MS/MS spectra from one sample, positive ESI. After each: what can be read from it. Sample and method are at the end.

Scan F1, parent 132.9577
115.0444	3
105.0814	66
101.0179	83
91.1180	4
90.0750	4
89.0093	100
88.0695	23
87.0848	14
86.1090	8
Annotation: Likely inorganic or metal-containing ion. A better scan would help confirm this. Estimated probability 0.65. Eluted at 10.2 min.

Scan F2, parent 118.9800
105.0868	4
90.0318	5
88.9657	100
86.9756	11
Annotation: Likely inorganic or metal-containing ion. A better scan would help confirm this. Estimated probability 0.78. Eluted at 10.1 min.

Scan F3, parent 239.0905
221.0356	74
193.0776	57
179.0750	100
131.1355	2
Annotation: Tentative composition C12H15O5+. A better scan would help confirm this. Much of the strong signal is not assigned to this ion. Eluted at 10.2 min.

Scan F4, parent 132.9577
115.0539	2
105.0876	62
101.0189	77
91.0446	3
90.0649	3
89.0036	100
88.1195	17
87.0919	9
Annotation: Likely inorganic or metal-containing ion. A better scan would help confirm this. Estimated probability 0.75. Eluted at 10.2 min.

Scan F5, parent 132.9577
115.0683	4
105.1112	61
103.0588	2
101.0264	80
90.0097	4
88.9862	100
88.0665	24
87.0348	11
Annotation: Likely inorganic or metal-containing ion. A better scan would help confirm this. Estimated probability 0.68. Eluted at 10.1 min.

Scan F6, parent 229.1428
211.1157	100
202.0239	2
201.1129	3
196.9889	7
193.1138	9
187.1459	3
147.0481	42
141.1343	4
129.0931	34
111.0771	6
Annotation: Tentative composition C12H21O4+. A better scan would help confirm this. Much of the strong signal is not assigned to this ion. Eluted at 10.1 min.

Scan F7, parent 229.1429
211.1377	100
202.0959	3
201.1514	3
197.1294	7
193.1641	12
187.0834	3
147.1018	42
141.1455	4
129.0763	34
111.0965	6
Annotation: Tentative composition C12H21O4+. A better scan would help confirm this. Much of the strong signal is not assigned to this ion. Eluted at 10.2 min.

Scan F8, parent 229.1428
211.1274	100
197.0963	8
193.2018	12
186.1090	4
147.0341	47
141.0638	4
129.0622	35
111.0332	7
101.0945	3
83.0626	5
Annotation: Tentative composition C12H21O4+. A better scan would help confirm this. Much of the strong signal is not assigned to this ion. Eluted at 10.1 min.

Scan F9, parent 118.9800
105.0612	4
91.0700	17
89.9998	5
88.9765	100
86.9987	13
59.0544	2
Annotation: Likely inorganic or metal-containing ion. A better scan would help confirm this. Estimated probability 0.78. Eluted at 10.2 min.

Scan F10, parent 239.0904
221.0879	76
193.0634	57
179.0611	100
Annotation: Tentative composition C12H15O5+. A better scan would help confirm this. Much of the strong signal is not assigned to this ion. Eluted at 10.2 min.

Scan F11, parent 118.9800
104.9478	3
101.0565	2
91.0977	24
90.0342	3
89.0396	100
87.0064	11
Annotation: Likely inorganic or metal-containing ion. A better scan would help confirm this. Estimated probability 0.78. Eluted at 10.2 min.

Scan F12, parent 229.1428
211.1317	100	C12H19O3+
201.0511	4
197.1474	7
193.0833	11
187.2215	3
147.0557	47
141.1004	3
129.0941	37
111.0847	7
101.0608	3
Annotation: Tentative composition C12H21O4+. A better scan would help confirm this. Estimated probability 0.86. Eluted at 10.2 min.

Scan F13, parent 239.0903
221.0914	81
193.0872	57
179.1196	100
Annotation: Tentative composition C12H15O5+. A better scan would help confirm this. Much of the strong signal is not assigned to this ion. Eluted at 10.1 min.

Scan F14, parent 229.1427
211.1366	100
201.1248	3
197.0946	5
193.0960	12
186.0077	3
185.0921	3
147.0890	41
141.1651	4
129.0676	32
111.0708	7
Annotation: Composition C12H21O4+; not identified further. A better scan would help confirm this. Much of the strong signal is not assigned to this ion. Eluted at 10.1 min.

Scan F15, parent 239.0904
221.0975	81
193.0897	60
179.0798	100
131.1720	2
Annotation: Tentative composition C12H15O5+. A better scan would help confirm this. Much of the strong signal is not assigned to this ion. Eluted at 10.2 min.

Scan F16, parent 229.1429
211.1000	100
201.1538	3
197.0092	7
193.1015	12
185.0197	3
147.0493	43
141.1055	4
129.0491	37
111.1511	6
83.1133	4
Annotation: Tentative composition C12H21O4+. A better scan would help confirm this. Much of the strong signal is not assigned to this ion. Eluted at 10.2 min.

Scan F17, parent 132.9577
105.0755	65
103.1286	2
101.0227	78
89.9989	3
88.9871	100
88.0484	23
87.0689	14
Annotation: Likely inorganic or metal-containing ion. A better scan would help confirm this. Estimated probability 0.67. Eluted at 10.1 min.

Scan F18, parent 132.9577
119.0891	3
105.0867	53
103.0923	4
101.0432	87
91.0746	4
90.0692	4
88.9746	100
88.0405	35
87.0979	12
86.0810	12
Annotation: Likely inorganic or metal-containing ion. A better scan would help confirm this. Estimated probability 0.72. Eluted at 10.1 min.

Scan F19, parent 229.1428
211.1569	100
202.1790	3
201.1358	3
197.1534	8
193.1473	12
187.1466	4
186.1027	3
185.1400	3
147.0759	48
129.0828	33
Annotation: Tentative composition C12H21O4+. A better scan would help confirm this. Much of the strong signal is not assigned to this ion. Eluted at 10.1 min.

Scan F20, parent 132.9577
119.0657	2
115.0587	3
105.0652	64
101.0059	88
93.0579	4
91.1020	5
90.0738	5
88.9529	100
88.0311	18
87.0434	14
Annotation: Likely inorganic or metal-containing ion. A better scan would help confirm this. Estimated probability 0.73. Eluted at 10.2 min.

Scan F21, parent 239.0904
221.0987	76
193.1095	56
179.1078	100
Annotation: Tentative composition C12H15O5+. A better scan would help confirm this. Much of the strong signal is not assigned to this ion. Eluted at 10.2 min.

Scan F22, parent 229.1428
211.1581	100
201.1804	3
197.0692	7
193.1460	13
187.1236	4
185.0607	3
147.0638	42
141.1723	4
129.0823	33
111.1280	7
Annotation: Tentative composition C12H21O4+. A better scan would help confirm this. Much of the strong signal is not assigned to this ion. Eluted at 10.2 min.

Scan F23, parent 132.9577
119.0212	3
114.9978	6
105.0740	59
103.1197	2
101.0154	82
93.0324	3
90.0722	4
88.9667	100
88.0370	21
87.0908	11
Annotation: Likely inorganic or metal-containing ion. A better scan would help confirm this. Estimated probability 0.75. Eluted at 10.2 min.

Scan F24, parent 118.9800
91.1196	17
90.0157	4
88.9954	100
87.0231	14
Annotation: Likely inorganic or metal-containing ion. A better scan would help confirm this. Estimated probability 0.78. Eluted at 10.2 min.

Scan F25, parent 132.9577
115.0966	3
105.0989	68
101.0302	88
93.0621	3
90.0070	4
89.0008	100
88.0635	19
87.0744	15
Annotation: Likely inorganic or metal-containing ion. A better scan would help confirm this. Estimated probability 0.72. Eluted at 10.2 min.

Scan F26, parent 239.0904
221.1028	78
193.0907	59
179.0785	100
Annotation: Tentative composition C12H15O5+. A better scan would help confirm this. Much of the strong signal is not assigned to this ion. Eluted at 10.1 min.

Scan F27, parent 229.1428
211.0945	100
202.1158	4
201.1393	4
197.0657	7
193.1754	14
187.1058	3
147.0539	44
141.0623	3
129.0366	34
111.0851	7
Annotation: Composition C12H21O4+; not identified further. A better scan would help confirm this. Much of the strong signal is not assigned to this ion. Eluted at 10.1 min.

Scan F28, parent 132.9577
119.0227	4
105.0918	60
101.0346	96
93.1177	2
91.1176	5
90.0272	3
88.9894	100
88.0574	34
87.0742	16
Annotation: Likely inorganic or metal-containing ion. A better scan would help confirm this. Estimated probability 0.72. Eluted at 10.1 min.

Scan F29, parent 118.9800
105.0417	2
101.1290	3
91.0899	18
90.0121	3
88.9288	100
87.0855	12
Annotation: Likely inorganic or metal-containing ion. A better scan would help confirm this. Estimated probability 0.78. Eluted at 10.1 min.

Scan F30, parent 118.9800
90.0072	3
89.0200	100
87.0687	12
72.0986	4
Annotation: Likely inorganic or metal-containing ion. A better scan would help confirm this. Estimated probability 0.78. Eluted at 10.1 min.

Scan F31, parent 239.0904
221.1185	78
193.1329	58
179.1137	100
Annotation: Tentative composition C12H15O5+. A better scan would help confirm this. Much of the strong signal is not assigned to this ion. Eluted at 10.1 min.

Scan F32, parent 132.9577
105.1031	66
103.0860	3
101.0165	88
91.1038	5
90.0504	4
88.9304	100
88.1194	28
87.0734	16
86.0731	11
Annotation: Likely inorganic or metal-containing ion. A better scan would help confirm this. Estimated probability 0.77. Eluted at 10.1 min.

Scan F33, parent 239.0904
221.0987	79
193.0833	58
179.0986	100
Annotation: Tentative composition C12H15O5+. A better scan would help confirm this. Much of the strong signal is not assigned to this ion. Eluted at 10.2 min.

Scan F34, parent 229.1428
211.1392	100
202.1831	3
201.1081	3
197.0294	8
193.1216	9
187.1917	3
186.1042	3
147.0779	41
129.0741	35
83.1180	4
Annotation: Tentative composition C12H21O4+. A better scan would help confirm this. Much of the strong signal is not assigned to this ion. Eluted at 10.1 min.

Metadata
Source: Homo sapiens
Instrument: LTQ Orbitrap Velos (Thermo Scientific)
Study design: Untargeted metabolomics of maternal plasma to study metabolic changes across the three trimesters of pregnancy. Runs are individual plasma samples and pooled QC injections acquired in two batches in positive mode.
Material: maternal plasma
Title: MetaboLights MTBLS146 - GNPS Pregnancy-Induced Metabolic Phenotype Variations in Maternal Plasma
Keywords: Homo sapiens
Accession: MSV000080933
